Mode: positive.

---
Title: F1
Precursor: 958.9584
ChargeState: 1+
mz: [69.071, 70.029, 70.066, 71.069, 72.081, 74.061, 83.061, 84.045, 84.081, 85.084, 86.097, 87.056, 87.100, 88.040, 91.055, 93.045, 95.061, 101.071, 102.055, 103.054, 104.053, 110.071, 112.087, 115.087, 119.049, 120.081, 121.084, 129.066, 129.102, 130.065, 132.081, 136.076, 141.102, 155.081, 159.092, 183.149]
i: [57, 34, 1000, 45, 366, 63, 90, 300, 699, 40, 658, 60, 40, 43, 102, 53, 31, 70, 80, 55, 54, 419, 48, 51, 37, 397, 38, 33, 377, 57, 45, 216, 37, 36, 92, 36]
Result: By mass alone: 159.092 C10H11N2+, 130.065 C9H8N+, 120.081 C8H10N+, 115.087 C5H11N2O+, 110.071 C5H8N3+, 103.054 C8H7+, 102.055 C4H8NO2+, 101.071 C4H9N2O+, 93.045 C5H5N2+, 91.055 C7H7+, 87.056 C3H7N2O+, 86.097 C5H12N+, 84.081 C5H10N+, 84.045 C4H6NO+, 83.061 C4H7N2+, 74.061 C3H8NO+, 72.081 C4H10N+, 70.066 C4H8N+, 69.071 C5H9+. tR 150 s.

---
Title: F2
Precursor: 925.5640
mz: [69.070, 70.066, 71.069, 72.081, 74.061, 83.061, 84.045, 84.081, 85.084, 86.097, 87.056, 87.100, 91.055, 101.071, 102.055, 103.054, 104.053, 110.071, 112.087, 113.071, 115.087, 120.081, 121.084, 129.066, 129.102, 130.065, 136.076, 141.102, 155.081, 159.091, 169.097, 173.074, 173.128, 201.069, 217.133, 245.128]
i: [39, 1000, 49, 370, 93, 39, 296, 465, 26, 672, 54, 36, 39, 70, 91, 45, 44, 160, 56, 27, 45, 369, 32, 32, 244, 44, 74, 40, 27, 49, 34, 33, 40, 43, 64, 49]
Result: By mass alone: 120.081 C8H10N+, 112.087 C5H10N3+, 110.071 C5H8N3+, 102.055 C4H8NO2+, 101.071 C4H9N2O+, 87.056 C3H7N2O+, 86.097 C5H12N+, 84.081 C5H10N+, 84.045 C4H6NO+, 74.061 C3H8NO+, 72.081 C4H10N+, 70.066 C4H8N+. tR 148 s.

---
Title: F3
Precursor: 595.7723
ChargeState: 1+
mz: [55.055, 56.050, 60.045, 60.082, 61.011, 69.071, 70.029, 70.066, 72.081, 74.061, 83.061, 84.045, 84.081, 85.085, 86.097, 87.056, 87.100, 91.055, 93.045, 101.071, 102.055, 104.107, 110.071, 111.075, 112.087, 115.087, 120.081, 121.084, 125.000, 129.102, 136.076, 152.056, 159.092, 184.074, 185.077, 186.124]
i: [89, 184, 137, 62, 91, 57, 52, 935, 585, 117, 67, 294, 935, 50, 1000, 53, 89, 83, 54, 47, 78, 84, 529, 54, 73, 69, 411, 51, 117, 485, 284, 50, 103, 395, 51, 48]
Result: By mass alone: 159.092 C10H11N2+, 120.081 C8H10N+, 115.087 C5H11N2O+, 110.071 C5H8N3+, 104.107 C5H14NO+, 102.055 C4H8NO2+, 93.045 C5H5N2+, 91.055 C7H7+, 87.056 C3H7N2O+, 86.097 C5H12N+, 84.081 C5H10N+, 84.045 C4H6NO+, 83.061 C4H7N2+, 74.061 C3H8NO+, 72.081 C4H10N+, 70.066 C4H8N+, 70.029 C3H4NO+, 69.071 C5H9+, 60.082 C3H10N+, 60.045 C2H6NO+, 56.050 C3H6N+, 55.055 C4H7+. tR 150 s.

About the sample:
Organism: Golden Syrian hamster
Instrument: Q Exactive Plus
Health: uninfected
Material: liver
Treatment: no antibiotics
Method: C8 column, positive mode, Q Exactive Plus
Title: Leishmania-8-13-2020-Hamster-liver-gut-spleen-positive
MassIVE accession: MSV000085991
